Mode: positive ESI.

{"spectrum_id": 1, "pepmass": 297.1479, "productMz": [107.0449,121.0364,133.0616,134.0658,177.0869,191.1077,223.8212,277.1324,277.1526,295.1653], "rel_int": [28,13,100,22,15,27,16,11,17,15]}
Ion formula probably C19H21O3+. Some main peaks are unassigned, so the spectrum may be mixed. RT 2.8 min.

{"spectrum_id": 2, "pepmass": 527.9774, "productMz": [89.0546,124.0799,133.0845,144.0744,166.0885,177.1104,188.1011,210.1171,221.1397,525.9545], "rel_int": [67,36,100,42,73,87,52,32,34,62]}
Low-mass fragments fit 144.0744 C5H10N3O2+. RT 3.1 min.

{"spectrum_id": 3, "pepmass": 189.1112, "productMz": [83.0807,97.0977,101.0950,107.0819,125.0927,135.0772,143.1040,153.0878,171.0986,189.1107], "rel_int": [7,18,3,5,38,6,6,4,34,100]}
Ion formula C9H17O4+; adduct and structure open. This scan alone may not settle the call. RT 2.8 min.

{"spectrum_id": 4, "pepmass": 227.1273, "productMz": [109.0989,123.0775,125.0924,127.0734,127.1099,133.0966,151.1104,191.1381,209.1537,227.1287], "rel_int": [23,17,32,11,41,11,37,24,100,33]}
Ion formula probably C12H19O4+. This scan alone may not settle the call. Some main peaks are unassigned, so the spectrum may be mixed. RT 2.7 min.

{"spectrum_id": 5, "pepmass": 281.1537, "productMz": [107.0459,133.0627,134.0632,145.0625,147.0788,161.0912,187.1114,261.0439,268.0964,281.1502], "rel_int": [88,63,13,13,100,20,69,17,40,70], "annotation": ["","C9H9O+","","C10H9O+","C10H11O+","","C13H15O+ (C6H6O lost)","","","C19H21O2+ (precursor)"]}
Ion formula probably C19H21O2+. Confidence 0.70. RT 2.8 min.
Structure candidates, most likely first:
- 4-[7-(4-hydroxyphenyl)hepta-1,6-dienyl]phenol, Oc1ccc(C=CCCCC=Cc2ccc(O)cc2)cc1 as [M+H]+, p=0.19
- 1,7-bis(4-hydroxyphenyl)-(6E)-6-hepten-3-ol, Oc1ccc(C=CCCC(O)CCc2ccc(O)cc2)cc1 as [M+H-H2O]+, p=0.11
- other, p=0.70

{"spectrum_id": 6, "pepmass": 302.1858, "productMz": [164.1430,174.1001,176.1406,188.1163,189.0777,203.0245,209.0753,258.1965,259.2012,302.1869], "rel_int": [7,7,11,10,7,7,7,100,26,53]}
Precursor loses CO2 to 258.1965. Low-mass fragments fit 164.1430 C11H18N+. Tentative formulas, best first: C17H24N3O2+ 0.15. RT 3.1 min.

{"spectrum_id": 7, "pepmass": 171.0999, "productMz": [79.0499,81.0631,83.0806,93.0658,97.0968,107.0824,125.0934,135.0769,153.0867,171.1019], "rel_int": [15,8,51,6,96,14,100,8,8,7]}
Ion formula C9H15O3+; adduct and structure open. This scan alone may not settle the call. Some main peaks are unassigned, so the spectrum may be mixed. RT 2.8 min.

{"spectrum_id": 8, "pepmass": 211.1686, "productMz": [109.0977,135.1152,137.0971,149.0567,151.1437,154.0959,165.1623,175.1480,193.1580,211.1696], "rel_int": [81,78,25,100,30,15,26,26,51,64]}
Ion formula C13H23O2+; adduct and structure open. This scan alone may not settle the call. RT 2.8 min.

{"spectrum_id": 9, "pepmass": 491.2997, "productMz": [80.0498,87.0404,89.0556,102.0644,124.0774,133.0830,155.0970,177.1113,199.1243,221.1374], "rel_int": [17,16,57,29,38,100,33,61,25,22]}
Low-mass fragments fit 102.0644 C3H8N3O+, 80.0498 C5H6N+. RT 3.1 min.

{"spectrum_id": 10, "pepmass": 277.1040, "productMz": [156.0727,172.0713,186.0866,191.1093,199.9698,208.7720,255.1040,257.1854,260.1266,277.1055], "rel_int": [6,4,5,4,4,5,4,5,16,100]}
Ion formula C13H18NaO5+; adduct and structure open. This ion alone may not settle the call. RT 3.0 min.

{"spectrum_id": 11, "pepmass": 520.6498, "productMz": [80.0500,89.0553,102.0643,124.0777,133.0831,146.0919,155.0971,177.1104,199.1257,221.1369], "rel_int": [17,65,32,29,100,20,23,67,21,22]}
Low-mass fragments fit 102.0643 C3H8N3O+, 80.0500 C5H6N+. RT 3.1 min.

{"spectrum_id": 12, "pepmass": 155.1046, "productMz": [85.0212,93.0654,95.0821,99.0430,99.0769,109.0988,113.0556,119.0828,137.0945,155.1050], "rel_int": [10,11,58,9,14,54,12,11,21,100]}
Precursor loses H2O to 137.0945, 2 H2O to 119.0828, CH2O2 to 109.0988, C2H4O2 to 95.0821. RT 3.1 min.

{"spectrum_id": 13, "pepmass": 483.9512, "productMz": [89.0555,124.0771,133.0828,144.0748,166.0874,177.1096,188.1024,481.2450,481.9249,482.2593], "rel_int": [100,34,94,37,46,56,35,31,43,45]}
Low-mass fragments fit 144.0748 C5H10N3O2+. RT 3.1 min.

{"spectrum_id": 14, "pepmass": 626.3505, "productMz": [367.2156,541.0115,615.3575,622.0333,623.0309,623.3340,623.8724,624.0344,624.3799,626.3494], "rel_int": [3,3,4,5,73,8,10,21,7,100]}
Ion formula probably C32H52NO11+. This scan alone may not settle the call. RT 3.0 min.

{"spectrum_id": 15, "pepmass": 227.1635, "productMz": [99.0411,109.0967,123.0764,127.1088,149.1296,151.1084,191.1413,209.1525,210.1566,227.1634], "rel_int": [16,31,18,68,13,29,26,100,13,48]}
Ion formula C13H23O3+; adduct and structure open. This scan alone may not settle the call. Some main peaks are unassigned, so the spectrum may be mixed. RT 2.8 min.

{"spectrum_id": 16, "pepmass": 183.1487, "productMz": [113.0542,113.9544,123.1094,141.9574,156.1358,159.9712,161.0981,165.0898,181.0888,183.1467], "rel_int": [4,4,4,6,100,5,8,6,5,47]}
Ion formula C10H19N2O+; adduct and structure open. This scan alone may not settle the call. Some main peaks are unassigned, so the spectrum may be mixed. RT 3.0 min.

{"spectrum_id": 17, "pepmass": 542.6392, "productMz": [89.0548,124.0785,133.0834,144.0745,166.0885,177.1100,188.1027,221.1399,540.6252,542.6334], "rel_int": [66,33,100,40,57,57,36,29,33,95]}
Low-mass fragments fit 144.0745 C5H10N3O2+. RT 3.1 min.

{"spectrum_id": 18, "pepmass": 479.2278, "productMz": [107.0453,133.0619,147.0773,149.0583,187.1098,281.1533,282.1553,299.1636,305.1551,317.1751], "rel_int": [100,27,12,10,37,96,23,30,10,10], "annotation": ["","","","C9H9O2+","C13H15O+","C19H21O2+","","C19H23O3+","C14H25O7+","C19H25O4+"]}
Likely formula C25H34O9 ([M+H]+, ion C25H35O9+). This scan alone may not settle the call. Confidence 0.84. RT 2.8 min.
Structure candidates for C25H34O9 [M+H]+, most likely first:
- OCC1OC(OC(CCc2ccc(O)cc2)CC(O)CCc2ccc(O)cc2)C(O)C(O)C1O, p=0.20
- other, p=0.80

{"spectrum_id": 19, "pepmass": 527.1764, "productMz": [181.0482,182.0505,185.0792,199.0599,265.1398,325.0927,343.1019,344.1086,524.2829,525.1913], "rel_int": [100,8,27,13,4,10,22,3,3,2], "annotation": ["C9H9O4+","","C9H13O4+","C9H11O5+","C15H21O4+","C15H17O8+","C15H19O9+","","",""]}
Tentatively COc1cc(C(=O)OCC2OC(Oc3cc(OC)c(OC)c(OC)c3)C(O)C(O)C2O)cc(OC)c1O or a related isomer (C24H30O13, [M+H]+). Confidence 0.53. RT 2.9 min.
Structure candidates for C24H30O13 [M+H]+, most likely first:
- COc1cc(C(=O)OCC2OC(Oc3cc(OC)c(OC)c(OC)c3)C(O)C(O)C2O)cc(OC)c1O, p=0.12
- COc1cc(OC)c(OC2OC(COC(=O)c3cc(OC)c(O)c(OC)c3)C(O)C(O)C2O)c(OC)c1 (in silico), p=0.04
- other, p=0.84

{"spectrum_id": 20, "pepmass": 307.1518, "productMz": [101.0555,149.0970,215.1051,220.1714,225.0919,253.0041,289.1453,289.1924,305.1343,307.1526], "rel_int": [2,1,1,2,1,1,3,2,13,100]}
Ion formula probably C15H24NaO5+. This scan alone may not settle the call. RT 2.8 min.

{"spectrum_id": 21, "pepmass": 276.1703, "productMz": [110.0659,123.1119,137.0954,138.1283,150.1265,162.1009,232.1809,233.1850,260.1201,276.1722], "rel_int": [6,7,7,6,9,11,100,43,9,22], "annotation": ["","","C9H13O+","C9H16N+","C10H16N+","C9H12N3+","C14H22N3+ (CO2 lost)","","","C15H22N3O2+ (precursor)"]}
Ion formula probably C15H22N3O2+. Confidence 0.59. RT 2.9 min.

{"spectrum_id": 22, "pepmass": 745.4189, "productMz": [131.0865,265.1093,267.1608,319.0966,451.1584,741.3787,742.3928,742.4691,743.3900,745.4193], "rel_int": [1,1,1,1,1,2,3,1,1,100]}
Ion formula probably C32H66NaO17+. This ion alone may not settle the call. RT 2.8 min.

{"spectrum_id": 23, "pepmass": 209.0803, "productMz": [121.0608,141.0486,149.0530,153.0835,177.0526,181.0849,191.0690,196.0855,205.0879,209.0793], "rel_int": [7,6,11,5,43,8,23,4,5,100], "annotation": ["","","","","C10H9O3+ (CH4O lost)","C10H13O3+ (CO lost)","C11H11O3+ (H2O lost)","","","C11H13O4+ (precursor)"]}
Likely formula C11H12O4 ([M+H]+, ion C11H13O4+). Confidence 0.75. RT 2.8 min.
Structure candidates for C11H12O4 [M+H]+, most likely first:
- Methyl ferulate, COC(=O)C=Cc1ccc(O)c(OC)c1, p=0.25
- Sinapaldehyde, COc1cc(C=CC=O)cc(OC)c1O, p=0.08
- other, p=0.67

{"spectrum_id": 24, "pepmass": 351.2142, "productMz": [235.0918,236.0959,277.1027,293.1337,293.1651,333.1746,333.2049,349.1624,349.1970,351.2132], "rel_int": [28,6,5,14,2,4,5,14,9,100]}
Ion formula probably C20H31O5+. This scan alone may not settle the call. RT 3.0 min.

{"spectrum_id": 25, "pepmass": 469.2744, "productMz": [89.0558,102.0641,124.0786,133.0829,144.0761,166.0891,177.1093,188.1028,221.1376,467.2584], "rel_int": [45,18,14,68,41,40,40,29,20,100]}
Low-mass fragments fit 102.0641 C3H8N3O+. RT 3.1 min.

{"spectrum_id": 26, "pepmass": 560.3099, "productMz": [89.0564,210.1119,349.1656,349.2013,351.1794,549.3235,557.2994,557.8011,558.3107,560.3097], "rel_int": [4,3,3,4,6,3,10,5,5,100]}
Ion formula probably C27H46NO11+. This scan alone may not settle the call. RT 3.0 min.

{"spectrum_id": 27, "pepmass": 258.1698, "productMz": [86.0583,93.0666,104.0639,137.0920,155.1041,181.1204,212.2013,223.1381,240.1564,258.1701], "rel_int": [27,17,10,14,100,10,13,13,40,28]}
Ion formula probably C13H24NO4+. Some main peaks are unassigned, so the spectrum may be mixed. RT 3.0 min.

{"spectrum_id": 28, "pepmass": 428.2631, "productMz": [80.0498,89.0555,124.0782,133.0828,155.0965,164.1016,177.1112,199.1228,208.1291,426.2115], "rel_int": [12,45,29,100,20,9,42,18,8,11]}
Ion formula probably C22H38NO7+. The call may need more than this one scan. Some main peaks are unassigned, so the spectrum may be mixed. RT 2.8 min.

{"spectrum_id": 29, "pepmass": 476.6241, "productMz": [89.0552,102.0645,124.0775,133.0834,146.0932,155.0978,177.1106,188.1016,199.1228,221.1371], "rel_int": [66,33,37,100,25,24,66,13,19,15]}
Low-mass fragments fit 102.0645 C3H8N3O+. RT 3.1 min.

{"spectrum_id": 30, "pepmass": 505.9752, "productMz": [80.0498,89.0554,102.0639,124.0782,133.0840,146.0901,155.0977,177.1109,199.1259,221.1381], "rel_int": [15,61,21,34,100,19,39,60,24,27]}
Low-mass fragments fit 146.0901 C5H12N3O2+, 80.0498 C5H6N+. RT 3.1 min.

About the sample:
Organism or sample type: Homo sapiens
Acquired on: maXis
Sample: material: skin; clinical group: healthy
Title: DrugMetabolism
